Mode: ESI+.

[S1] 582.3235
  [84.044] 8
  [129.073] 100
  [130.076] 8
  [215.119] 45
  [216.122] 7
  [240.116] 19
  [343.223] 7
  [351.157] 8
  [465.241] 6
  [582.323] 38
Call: By mass alone: 84.044 C4H6NO+. Candidate ion formulas, none certain: C29H48N3O7S+ (89% of fragment height). RT = 37 s

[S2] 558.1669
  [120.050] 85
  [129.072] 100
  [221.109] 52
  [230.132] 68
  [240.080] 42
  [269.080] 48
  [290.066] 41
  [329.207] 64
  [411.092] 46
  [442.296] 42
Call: Unknown. RT = 111 s

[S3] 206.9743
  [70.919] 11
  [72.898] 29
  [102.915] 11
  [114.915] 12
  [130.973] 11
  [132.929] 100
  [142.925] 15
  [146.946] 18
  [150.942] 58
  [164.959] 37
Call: Reads as inorganic or metal-containing ion. Confidence 0.80. RT = 10 s

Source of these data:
Source: Paenibacillus
Mass spectrometer: impact HD
Preparation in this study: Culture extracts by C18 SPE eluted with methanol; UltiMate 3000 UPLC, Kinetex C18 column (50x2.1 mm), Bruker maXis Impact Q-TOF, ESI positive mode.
Run details: time: 48 h; medium: BHI; material: bacterial culture extract
Title: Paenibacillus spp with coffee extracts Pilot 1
Tags: Paenibacillus, Coffee
MassIVE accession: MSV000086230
